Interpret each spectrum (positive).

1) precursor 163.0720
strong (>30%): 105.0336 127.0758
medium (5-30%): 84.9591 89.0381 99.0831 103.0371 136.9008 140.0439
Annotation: By mass alone: 127.0758 C7H11O2+, 89.0381 C7H5+. No formula scored well. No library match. Eluted at 45 s.

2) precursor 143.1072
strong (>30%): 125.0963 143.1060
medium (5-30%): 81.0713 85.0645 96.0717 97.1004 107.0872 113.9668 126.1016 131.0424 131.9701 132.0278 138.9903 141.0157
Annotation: Composition C8H15O2+; not identified further. A better scan would help confirm this. Eluted at 54 s.

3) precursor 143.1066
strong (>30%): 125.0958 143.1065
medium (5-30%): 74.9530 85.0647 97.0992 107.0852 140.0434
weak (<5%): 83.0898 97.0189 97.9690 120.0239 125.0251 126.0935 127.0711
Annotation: Composition C8H15O2+; not identified further. A better scan would help confirm this. Confidence 0.98. Eluted at 55 s.
Fragment ions: 85.0647: C5H9O+ (loss of C3H6O) | 107.0852: C8H11+ (loss of 2 H2O) | 125.0958: C8H13O+ (loss of H2O) | 143.1065: C8H15O2+ (precursor)

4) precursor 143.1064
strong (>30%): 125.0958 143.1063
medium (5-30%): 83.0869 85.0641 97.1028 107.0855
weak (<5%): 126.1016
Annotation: C8H15O2+; most likely C8H14O2 as [M+H]+. No structure assigned. A better scan would help confirm this. Confidence 0.74. Eluted at 56 s.
Fragment ions: 85.0641: C5H9O+ (loss of C3H6O) | 107.0855: C8H11+ (loss of 2 H2O) | 125.0958: C8H13O+ (loss of H2O) | 143.1063: C8H15O2+ (precursor)

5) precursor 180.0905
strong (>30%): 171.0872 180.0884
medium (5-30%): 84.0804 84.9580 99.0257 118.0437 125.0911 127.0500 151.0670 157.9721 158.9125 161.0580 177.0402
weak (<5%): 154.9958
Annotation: By mass alone: 127.0500 C5H7N2O2+, 84.0804 C5H10N+. No formula scored well. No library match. Eluted at 57 s.

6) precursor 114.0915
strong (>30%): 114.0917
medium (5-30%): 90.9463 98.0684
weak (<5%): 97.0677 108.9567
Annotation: Composition C6H12NO+; not identified further. Eluted at 60 s.

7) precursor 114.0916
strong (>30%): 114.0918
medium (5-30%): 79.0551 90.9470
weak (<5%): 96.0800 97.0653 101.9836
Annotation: C6H12NO+; most likely C6H11NO as [M+H]+. No structure assigned. Eluted at 61 s.

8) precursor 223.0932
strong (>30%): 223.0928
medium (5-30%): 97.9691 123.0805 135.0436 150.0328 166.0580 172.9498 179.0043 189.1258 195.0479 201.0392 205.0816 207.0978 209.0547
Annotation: Best ion formula, uncertain: C10H16NaO4+. A better scan would help confirm this. Eluted at 87 s.

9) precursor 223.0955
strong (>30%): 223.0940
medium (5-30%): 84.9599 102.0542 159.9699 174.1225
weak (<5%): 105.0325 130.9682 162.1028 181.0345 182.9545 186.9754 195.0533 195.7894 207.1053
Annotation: Best ion formula, uncertain: C10H16NaO4+. A better scan would help confirm this. Eluted at 88 s.

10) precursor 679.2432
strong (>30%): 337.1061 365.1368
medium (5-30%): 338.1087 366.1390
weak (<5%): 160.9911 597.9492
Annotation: C35H35N8O5S+; most likely C35H34N8O5S as [M+H]+. No structure assigned. A better scan would help confirm this. Confidence 0.70. Eluted at 89 s.
Candidates for C35H34N8O5S [M+H]+, with the chance of each: [C-]#[N+]C(=Cc1cc2c(s1)-c1ccc(N(C)CCOC(=O)NCc3ccc(COc4nc(N)nc5nc[nH]c45)cc3)cc1C2(C)C)C(=O)OC 19% | COC(=O)C(C#N)=Cc1cc2c(s1)-c1ccc(N(C)CCOC(=O)NCc3ccc(COc4nc(N)nc5nc[nH]c45)cc3)cc1C2(C)C 7% | other 74%

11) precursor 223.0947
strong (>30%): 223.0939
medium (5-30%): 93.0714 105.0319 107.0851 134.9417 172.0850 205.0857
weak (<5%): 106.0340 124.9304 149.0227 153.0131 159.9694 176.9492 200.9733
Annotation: Best ion formula, uncertain: C10H16NaO4+. A better scan would help confirm this. Eluted at 89 s.

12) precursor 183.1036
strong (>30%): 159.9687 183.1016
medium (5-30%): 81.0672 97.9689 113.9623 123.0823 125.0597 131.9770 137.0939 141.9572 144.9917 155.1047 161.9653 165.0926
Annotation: Reads as inorganic or metal-containing ion. A better scan would help confirm this. Confidence 0.78. Eluted at 90 s.

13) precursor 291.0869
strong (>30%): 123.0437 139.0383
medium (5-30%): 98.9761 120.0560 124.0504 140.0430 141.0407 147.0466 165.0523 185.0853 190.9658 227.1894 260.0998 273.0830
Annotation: C15H15O6+; most likely C15H14O6 as [M+H]+. No structure assigned. Likely class: Flavonoids. Confidence 0.85. Eluted at 94 s.
Candidates for C15H14O6 [M+H]+, with the chance of each: epicatechin, Oc1cc(O)c2c(c1)OC(c1ccc(O)c(O)c1)C(O)C2 26% | other 74%
Fragment ions: 123.0437: C7H7O2+ (loss of C8H8O4) | 139.0383: C7H7O3+ (loss of C8H8O3)

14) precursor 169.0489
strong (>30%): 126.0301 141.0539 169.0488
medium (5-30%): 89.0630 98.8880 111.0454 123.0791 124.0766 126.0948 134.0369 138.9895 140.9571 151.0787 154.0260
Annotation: Composition C8H9O4+; not identified further. A better scan would help confirm this. Eluted at 99 s.

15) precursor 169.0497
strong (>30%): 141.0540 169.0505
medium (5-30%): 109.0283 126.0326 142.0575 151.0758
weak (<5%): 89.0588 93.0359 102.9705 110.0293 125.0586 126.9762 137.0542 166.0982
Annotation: C8H9O4+; most likely C8H8O4 as [M+H]+. No structure assigned. A better scan would help confirm this. Confidence 0.85. Eluted at 107 s.
Candidates for C8H8O4 [M+H]+, with the chance of each: 2,6-Dimethoxyquinone, COC1=CC(=O)C=C(OC)C1=O 20% | 3-methoxy-6-methylcyclohex-5-ene-1,2,4-trione, COC1C(=O)C=C(C)C(=O)C1=O 13% | other 67%
Fragment ions: 109.0283: C6H5O2+ (loss of C2H4O2) | 141.0540: C7H9O3+ (loss of CO) | 169.0505: C8H9O4+ (precursor)

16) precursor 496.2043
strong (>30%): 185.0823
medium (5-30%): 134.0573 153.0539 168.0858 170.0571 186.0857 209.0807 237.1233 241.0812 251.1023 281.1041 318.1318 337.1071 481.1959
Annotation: Composition C20H34NO13+; not identified further. A better scan would help confirm this. Eluted at 123 s.

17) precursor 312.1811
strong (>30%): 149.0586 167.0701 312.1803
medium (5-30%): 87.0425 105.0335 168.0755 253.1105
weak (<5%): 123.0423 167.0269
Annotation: Best ion formula, uncertain: C16H26NO5+. A better scan would help confirm this. Confidence 0.73. Eluted at 123 s.
Fragment ions: 105.0335: C7H5O+ | 167.0701: C9H11O3+ (loss of C7H15NO2) | 312.1803: C16H26NO5+ (precursor)

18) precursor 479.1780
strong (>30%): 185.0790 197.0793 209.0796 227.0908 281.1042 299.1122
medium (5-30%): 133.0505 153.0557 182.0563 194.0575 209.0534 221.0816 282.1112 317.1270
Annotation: Composition C20H31O13+; not identified further. A better scan would help confirm this. Eluted at 123 s.

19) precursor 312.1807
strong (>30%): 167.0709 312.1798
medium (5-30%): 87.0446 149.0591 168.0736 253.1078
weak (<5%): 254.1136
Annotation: C16H26NO5+; most likely C16H26NO5 as [M]+. No structure assigned. Confidence 0.80. Eluted at 125 s.
Candidates for C16H26NO5 [M]+, with the chance of each: COc1cc(CCC(=O)OCC[N+](C)(C)C)cc(OC)c1O (in silico) 16% | other 84%
Fragment ions: 87.0446: C4H7O2+ | 149.0591: C9H9O2+ (loss of C7H17NO3) | 167.0709: C9H11O3+ (loss of C7H15NO2) | 253.1078: C13H17O5+ (loss of C3H9N) | 312.1798: C16H26NO5+ (precursor)

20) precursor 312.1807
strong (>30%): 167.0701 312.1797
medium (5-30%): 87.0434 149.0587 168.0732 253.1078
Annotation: Best ion formula, uncertain: C16H26NO5+. A better scan would help confirm this. Confidence 0.73. Eluted at 126 s.
Fragment ions: 87.0434: C4H7O2+ | 167.0701: C9H11O3+ (loss of C7H15NO2) | 253.1078: C13H17O5+ (loss of C3H9N) | 312.1797: C16H26NO5+ (precursor)

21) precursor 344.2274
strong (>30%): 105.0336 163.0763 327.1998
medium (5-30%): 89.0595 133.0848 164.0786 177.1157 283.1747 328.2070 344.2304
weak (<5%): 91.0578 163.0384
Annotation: Likely heptaethylene glycol, OCCOCCOCCOCCOCCOCCOCCO (C14H30O8, [M+NH4]+). Confidence 0.85. Eluted at 127 s.
Candidates for C14H30O8 [M+NH4]+, with the chance of each: heptaethylene glycol, OCCOCCOCCOCCOCCOCCOCCO 85% | other 15%
Fragment ions: 89.0595: C4H9O2+ (*CCOCCO) | 105.0336: C7H5O+ | 163.0763: C10H11O2+ (loss of C4H23NO6) | 283.1747: C12H27O7+ (*OCCOCCOCCOCCOCCOCCO) | 327.1998: C14H31O8+ (loss of NH3) | 344.2304: C14H34NO8+ (precursor)

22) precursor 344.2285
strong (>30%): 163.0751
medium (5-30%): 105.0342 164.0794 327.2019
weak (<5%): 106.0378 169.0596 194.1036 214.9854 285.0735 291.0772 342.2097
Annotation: Likely heptaethylene glycol, OCCOCCOCCOCCOCCOCCOCCO (C14H30O8, [M+NH4]+). Likely class: Organooxygen compounds. A better scan would help confirm this. Confidence 0.82. Eluted at 129 s.
Candidates for C14H30O8 [M+NH4]+, with the chance of each: heptaethylene glycol, OCCOCCOCCOCCOCCOCCOCCO 82% | other 18%
Fragment ions: 105.0342: C7H5O+ | 163.0751: C10H11O2+ (loss of C4H23NO6) | 327.2019: C14H31O8+ (loss of NH3)

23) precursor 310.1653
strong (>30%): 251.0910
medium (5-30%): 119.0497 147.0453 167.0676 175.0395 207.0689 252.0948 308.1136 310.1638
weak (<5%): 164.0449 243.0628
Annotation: Composition C16H24NO5+; not identified further. A better scan would help confirm this. Confidence 0.95. Eluted at 131 s.
Fragment ions: 119.0497: C8H7O+ (loss of C8H17NO4) | 147.0453: C9H7O2+ (loss of C7H17NO3) | 251.0910: C13H15O5+ (loss of C3H9N) | 310.1638: C16H24NO5+ (precursor)

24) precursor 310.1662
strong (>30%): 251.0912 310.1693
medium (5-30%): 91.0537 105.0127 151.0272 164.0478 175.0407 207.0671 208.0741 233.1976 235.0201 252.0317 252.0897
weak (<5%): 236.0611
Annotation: Best ion formula, uncertain: C16H24NO5+. A better scan would help confirm this. Confidence 0.89. Eluted at 133 s.
Fragment ions: 91.0537: C7H7+ | 251.0912: C13H15O5+ (loss of C3H9N)

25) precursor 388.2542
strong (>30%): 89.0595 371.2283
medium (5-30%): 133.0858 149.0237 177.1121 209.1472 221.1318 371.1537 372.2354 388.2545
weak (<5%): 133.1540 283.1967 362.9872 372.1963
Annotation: Likely Octaethylene glycol, OCCOCCOCCOCCOCCOCCOCCOCCO (C16H34O9, [M+NH4]+). A better scan would help confirm this. Confidence 0.78. Eluted at 138 s.
Candidates for C16H34O9 [M+NH4]+, with the chance of each: Octaethylene glycol, OCCOCCOCCOCCOCCOCCOCCOCCO 78% | other 22%
Fragment ions: 89.0595: C4H9O2+ (*CCOCCO) | 133.0858: C6H13O3+ (*CCOCCOCCO) | 149.0237: C8H5O3+ | 177.1121: C8H17O4+ (*CCOCCOCCOCCO) | 371.2283: C16H35O9+ (loss of NH3) | 388.2545: C16H38NO9+ (precursor)

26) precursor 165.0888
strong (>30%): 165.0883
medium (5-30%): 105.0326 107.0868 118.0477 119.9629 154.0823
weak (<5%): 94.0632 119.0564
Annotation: Best ion formula, uncertain: C8H14NaO2+. A better scan would help confirm this. Eluted at 141 s.

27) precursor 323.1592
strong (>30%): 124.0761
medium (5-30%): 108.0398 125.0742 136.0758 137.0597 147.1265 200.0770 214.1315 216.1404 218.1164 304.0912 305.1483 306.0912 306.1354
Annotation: C16H23N2O5+; most likely C16H22N2O5 as [M+H]+. No structure assigned. A better scan would help confirm this. Confidence 0.75. Eluted at 142 s.
Fragment ions: 124.0761: C7H10NO+ (loss of C9H13NO4) | 136.0758: C8H10NO+ (loss of C8H13NO4) | 137.0597: C8H9O2+ (loss of C8H14N2O3) | 305.1483: C16H21N2O4+ (loss of H2O) | 306.1354: C16H20NO5+ (loss of NH3)

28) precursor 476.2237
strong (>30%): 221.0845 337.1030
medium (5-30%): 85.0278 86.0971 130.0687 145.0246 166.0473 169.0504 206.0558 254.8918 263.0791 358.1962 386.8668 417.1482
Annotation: By mass alone: 86.0971 C5H12N+, 85.0278 C4H5O2+. Commonly read as 86.0971 (leucine or isoleucine immonium), though other structures fit. No formula scored well. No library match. Eluted at 143 s.

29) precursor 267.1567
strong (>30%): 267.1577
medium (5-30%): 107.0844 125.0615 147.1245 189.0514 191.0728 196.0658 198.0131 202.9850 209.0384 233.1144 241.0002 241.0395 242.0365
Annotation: Composition C13H24NaO4+; not identified further. A better scan would help confirm this. Eluted at 145 s.

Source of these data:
Source: Homo sapiens
Instrument: maXis
Preparation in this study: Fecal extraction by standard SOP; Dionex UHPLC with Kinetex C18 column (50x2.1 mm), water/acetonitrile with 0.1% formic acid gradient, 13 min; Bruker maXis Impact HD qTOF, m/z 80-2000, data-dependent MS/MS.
Material: feces
Project: Danone fermentation study
Tags: fecal, fermentation, fermented foods
Repository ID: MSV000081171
